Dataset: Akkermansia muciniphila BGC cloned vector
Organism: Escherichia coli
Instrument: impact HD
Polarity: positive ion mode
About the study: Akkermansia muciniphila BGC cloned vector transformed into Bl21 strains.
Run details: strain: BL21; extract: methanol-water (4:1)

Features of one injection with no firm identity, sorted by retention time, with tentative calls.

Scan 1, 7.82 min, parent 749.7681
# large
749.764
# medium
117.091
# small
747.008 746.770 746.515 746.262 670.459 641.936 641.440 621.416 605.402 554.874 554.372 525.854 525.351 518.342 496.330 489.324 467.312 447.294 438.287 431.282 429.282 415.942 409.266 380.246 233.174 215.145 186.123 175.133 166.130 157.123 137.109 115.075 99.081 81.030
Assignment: Small ions: 157.123 C9H17O2+, 117.091 C6H13O2+, 99.081 C6H11O+.

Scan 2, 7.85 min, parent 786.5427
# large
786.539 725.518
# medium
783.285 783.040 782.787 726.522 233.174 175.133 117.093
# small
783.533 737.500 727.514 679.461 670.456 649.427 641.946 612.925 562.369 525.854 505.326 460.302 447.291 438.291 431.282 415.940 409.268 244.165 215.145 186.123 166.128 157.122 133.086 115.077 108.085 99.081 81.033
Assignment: Losses from the precursor: C2H4O2 to 726.522. Small ions: 133.086 C6H13O3+, 99.081 C6H11O+.

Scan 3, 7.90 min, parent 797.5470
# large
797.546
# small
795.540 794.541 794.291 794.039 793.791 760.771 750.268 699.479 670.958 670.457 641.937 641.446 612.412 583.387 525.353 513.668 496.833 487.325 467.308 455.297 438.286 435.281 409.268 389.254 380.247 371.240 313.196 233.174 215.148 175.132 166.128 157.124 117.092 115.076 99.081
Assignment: Small ions: 117.092 C6H13O2+, 115.076 C6H11O2+, 99.081 C6H11O+.

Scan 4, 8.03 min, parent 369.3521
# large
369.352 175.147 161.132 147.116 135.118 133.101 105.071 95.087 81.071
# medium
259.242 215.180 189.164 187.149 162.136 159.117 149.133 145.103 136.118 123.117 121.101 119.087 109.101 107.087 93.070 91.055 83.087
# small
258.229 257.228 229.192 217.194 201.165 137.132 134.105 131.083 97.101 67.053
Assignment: Tentatively 5-beta-cholestan-3-beta,6-beta-diol, CC(C)CCCC(C)C1CCC2C3CC(O)C4CC(O)CCC4(C)C3CCC12C or a related isomer (C27H48O2, [M+H-2H2O]+). Likely class: Steroids and steroid derivatives.
Structure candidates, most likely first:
  0.14 Cholestan-3-One, CC(C)CCCC(C)C1CCC2C3CCC4CC(=O)CCC4(C)C3CCC12C as [M+H-H2O]+
  0.05 5-beta-cholestan-3-beta,6-beta-diol, CC(C)CCCC(C)C1CCC2C3CC(O)C4CC(O)CCC4(C)C3CCC12C as [M+H-2H2O]+
  0.05 CC(C)CCCC(C)C1CCC2C3CCC4CC(O)CC(O)C4(C)C3CCC12C as [M+H-2H2O]+
  0.03 5alpha-Hydroxycholesterol, CC(C)CCCC(C)C1CCC2C3CCC4(O)CC(O)CCC4(C)C3CCC12C as [M+H-2H2O]+
  0.03 5beta-cholestane-3alpha,7alpha-diol, CC(C)CCCC(C)C1CCC2C3C(O)CC4CC(O)CCC4(C)C3CCC12C as [M+H-2H2O]+
  0.70 none of these

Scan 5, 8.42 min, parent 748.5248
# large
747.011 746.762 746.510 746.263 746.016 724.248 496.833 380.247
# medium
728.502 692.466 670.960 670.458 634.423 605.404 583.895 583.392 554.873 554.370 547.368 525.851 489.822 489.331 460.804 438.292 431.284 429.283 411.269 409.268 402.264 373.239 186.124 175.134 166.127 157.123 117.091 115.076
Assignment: Losses from the precursor: C4H8 to 692.466. Small ions: 157.123 C9H17O2+, 117.091 C6H13O2+, 115.076 C6H11O2+.

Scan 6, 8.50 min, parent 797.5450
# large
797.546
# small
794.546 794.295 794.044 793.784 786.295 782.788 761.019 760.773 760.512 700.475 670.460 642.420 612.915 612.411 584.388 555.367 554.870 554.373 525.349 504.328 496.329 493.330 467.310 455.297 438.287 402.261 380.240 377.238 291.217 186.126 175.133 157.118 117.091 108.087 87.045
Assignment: Small ions: 117.091 C6H13O2+, 87.045 C4H7O2+.

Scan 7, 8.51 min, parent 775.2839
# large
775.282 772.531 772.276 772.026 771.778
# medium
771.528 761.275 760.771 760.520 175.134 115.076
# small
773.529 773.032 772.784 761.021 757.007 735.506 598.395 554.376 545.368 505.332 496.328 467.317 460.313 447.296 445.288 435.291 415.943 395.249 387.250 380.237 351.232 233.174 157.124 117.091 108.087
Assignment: Small ions: 117.091 C6H13O2+.

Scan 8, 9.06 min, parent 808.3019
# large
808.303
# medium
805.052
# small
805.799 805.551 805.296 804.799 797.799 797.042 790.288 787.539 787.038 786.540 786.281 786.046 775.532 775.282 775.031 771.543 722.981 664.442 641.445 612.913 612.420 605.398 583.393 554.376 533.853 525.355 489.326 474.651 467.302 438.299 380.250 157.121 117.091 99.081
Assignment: Small ions: 117.091 C6H13O2+, 99.081 C6H11O+.

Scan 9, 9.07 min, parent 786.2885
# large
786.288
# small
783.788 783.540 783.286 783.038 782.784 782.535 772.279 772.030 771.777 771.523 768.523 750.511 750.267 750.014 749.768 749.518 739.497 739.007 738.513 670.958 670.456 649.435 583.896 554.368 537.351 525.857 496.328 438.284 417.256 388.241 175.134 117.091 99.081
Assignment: Losses from the precursor: 2 H2O to 750.267. Small ions: 117.091 C6H13O2+, 99.081 C6H11O+.

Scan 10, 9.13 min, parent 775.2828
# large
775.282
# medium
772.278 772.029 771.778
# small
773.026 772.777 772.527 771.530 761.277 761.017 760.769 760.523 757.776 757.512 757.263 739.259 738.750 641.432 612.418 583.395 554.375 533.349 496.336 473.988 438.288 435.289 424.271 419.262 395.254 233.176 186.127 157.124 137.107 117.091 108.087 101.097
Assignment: Small ions: 137.107 C8H13N2+, 117.091 C6H13O2+.

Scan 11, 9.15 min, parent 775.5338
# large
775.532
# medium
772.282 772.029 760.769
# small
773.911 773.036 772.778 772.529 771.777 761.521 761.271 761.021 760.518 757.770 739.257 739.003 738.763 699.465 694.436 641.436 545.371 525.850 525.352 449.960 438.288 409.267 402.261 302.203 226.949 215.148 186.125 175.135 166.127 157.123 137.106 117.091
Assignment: Small ions: 157.123 C9H17O2+, 117.091 C6H13O2+.

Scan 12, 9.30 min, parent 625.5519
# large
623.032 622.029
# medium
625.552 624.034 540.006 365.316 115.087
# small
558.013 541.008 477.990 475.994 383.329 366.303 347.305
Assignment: Ion formula C37H73N2O5+; adduct and structure open. Some main peaks are unassigned, so the spectrum may be mixed.
